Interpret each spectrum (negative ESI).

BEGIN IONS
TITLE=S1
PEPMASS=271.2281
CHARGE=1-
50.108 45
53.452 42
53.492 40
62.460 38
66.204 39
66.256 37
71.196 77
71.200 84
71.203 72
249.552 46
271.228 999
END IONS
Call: Best ion formula, uncertain: C16H31O3-. This scan alone may not settle the call. RT 12.8 min. CE 21.5.

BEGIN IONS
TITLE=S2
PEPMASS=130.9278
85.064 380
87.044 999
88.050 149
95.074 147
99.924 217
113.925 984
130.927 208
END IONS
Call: Likely inorganic or metal-containing ion. The spectrum may be mixed. RT 12.8 min. CE 21.5.

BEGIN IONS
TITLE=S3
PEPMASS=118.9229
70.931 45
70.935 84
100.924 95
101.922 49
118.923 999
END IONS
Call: Likely inorganic or metal-containing ion. The spectrum may be mixed. RT 12.8 min. CE 21.5.

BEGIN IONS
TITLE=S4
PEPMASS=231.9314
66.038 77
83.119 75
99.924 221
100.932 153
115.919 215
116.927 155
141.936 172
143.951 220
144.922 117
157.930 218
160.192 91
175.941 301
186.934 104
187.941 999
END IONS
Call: Likely inorganic or metal-containing ion. RT 12.8 min. CE 21.5.

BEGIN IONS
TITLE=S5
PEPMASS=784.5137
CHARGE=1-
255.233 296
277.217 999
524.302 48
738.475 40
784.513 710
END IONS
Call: Likely the lipid PS 36:3 (C42H76NO10P, [M-H]-). RT 12.8 min. CE 21.5.
Annotated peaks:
  m/z 784.513 C42H75NO10P- precursor
  m/z 277.217 C18H29O2-
  m/z 255.233 C16H31O2-

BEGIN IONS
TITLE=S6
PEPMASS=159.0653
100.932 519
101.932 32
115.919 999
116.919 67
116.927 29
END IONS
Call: Likely inorganic or metal-containing ion. The spectrum may be mixed. RT 12.8 min. CE 21.5.

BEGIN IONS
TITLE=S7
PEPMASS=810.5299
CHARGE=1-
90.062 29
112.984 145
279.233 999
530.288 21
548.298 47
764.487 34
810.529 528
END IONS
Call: Likely the lipid PS 38:4 (C44H78NO10P, [M-H]-). RT 12.7 min. CE 21.5.
Annotated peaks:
  m/z 810.529 C44H77NO10P- precursor
  m/z 548.298 C26H47NO9P-
  m/z 279.233 C18H31O2-

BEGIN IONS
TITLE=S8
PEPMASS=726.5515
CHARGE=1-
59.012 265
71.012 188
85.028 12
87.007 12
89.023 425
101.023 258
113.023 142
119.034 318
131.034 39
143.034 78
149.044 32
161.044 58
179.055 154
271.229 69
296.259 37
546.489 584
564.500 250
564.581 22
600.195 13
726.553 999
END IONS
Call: Best ion formula, uncertain: C41H76NO9-. RT 12.8 min. CE 21.5.

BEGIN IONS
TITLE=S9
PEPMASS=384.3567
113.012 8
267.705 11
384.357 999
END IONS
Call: Best ion formula, uncertain: C24H47O3-. The selected precursor is its M+1 isotope peak. RT 12.8 min. CE 21.5.

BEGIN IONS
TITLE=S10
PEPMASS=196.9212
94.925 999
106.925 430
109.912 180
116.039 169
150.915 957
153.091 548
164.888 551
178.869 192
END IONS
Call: Likely inorganic or metal-containing ion. RT 12.8 min. CE 21.5.

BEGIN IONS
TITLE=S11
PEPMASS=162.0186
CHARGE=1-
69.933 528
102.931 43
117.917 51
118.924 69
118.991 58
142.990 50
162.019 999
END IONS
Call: Likely inorganic or metal-containing ion. RT 12.8 min. CE 21.5.

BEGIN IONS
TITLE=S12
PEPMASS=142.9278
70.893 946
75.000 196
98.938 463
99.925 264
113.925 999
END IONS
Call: Likely inorganic or metal-containing ion. The spectrum may be mixed. RT 12.8 min. CE 21.5.

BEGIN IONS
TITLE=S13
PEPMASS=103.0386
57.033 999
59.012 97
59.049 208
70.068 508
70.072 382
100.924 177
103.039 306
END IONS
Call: Precursor loses CO2 to 59.049, CH2O2 to 57.033. RT 12.8 min. CE 21.5.

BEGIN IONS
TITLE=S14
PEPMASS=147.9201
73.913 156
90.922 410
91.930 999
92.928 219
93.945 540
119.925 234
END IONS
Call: Likely inorganic or metal-containing ion. RT 12.8 min. CE 21.5.

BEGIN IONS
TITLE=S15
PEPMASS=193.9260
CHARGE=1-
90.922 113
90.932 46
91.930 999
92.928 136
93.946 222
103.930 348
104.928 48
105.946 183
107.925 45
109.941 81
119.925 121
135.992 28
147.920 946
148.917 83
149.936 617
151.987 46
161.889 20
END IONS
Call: Likely inorganic or metal-containing ion. RT 12.8 min. CE 21.5.

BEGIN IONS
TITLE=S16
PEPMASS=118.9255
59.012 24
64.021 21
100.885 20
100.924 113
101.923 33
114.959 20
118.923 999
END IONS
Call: Likely inorganic or metal-containing ion. This scan alone may not settle the call. The spectrum may be mixed. RT 12.8 min. CE 21.5.

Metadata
Source: Solanum lycopersicum
MS platform: Thermo Q Exactive Plus Orbitrap
Extract: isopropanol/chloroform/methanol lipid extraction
Treatment: hypoxia (48 h waterlogging)
Material: roots
Method: C30 reversed phase, negative mode
Strain: Moneymaker
Sample: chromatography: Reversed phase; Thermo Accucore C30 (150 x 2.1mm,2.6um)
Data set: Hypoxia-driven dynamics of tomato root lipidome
